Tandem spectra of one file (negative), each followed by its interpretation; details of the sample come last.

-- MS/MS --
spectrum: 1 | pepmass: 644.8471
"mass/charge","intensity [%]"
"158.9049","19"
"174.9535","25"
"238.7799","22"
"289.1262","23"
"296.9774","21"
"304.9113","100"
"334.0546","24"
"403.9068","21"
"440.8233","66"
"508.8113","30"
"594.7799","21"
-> Reads as inorganic or metal-containing ion. (p = 0.80). RT 22.7 min. CE 25.

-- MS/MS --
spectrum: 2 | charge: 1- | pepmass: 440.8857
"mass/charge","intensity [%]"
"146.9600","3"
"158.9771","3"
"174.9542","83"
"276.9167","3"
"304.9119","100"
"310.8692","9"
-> Reads as inorganic or metal-containing ion. This scan alone may not settle the call. (p = 0.78). RT 22.8 min. CE 25.

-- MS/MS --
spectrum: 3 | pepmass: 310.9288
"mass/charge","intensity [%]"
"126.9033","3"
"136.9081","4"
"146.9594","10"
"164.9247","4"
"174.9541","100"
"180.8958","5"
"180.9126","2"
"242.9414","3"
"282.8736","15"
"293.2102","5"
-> Reads as inorganic or metal-containing ion. (p = 0.80). RT 22.7 min. CE 25.

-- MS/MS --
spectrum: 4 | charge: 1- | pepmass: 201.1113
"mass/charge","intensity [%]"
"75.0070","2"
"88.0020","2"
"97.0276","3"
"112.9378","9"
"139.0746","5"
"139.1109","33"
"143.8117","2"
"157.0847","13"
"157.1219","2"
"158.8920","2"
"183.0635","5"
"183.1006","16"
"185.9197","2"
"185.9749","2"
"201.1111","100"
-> Tentatively Sebacic acid, O=C(O)CCCCCCCCC(=O)O or a related isomer (C10H18O4, [M-H]-). (p = 0.69). RT 22.8 min. CE 25.
Structure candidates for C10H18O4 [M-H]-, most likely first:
- Sebacic acid, O=C(O)CCCCCCCCC(=O)O, p=0.34
- other, p=0.66
Peak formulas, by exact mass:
- 201.1111 C10H17O4- (precursor)
- 183.1006 C10H15O3- loss of H2O
- 157.1219 C9H17O2- loss of CO2
- 139.1109 C9H15O- loss of CH2O3
- 139.0746 C8H11O2- loss of C2H6O2

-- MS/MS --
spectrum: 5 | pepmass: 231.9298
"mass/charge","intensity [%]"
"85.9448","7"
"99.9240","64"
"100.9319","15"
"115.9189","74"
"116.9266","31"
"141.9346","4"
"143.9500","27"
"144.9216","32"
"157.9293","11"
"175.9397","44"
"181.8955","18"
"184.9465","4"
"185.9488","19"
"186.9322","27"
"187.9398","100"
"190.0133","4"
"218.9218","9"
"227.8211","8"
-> Reads as inorganic or metal-containing ion. (p = 0.80). RT 22.8 min. CE 25.

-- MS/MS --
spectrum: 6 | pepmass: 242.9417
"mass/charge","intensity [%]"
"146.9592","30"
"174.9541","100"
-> Reads as inorganic or metal-containing ion. This scan alone may not settle the call. (p = 0.78). RT 22.7 min. CE 25.

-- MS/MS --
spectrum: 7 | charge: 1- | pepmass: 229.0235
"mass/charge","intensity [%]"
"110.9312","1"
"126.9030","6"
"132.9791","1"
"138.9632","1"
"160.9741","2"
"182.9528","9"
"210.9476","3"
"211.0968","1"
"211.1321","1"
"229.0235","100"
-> Reads as inorganic or metal-containing ion. (p = 0.80). RT 22.8 min. CE 25.

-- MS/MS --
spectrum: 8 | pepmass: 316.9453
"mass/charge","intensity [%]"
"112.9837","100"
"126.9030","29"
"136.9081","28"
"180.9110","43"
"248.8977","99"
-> Reads as inorganic or metal-containing ion. (p = 0.65) The spectrum may be mixed. RT 22.7 min. CE 25.

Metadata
Organism: Mus musculus
Mass spectrometer: Thermo Q Exactive Plus Orbitrap
Treatment: high-fat diet
Time: 16 weeks
Method: negative mode, reversed phase C18
Material: liver
Genotype: wild type
This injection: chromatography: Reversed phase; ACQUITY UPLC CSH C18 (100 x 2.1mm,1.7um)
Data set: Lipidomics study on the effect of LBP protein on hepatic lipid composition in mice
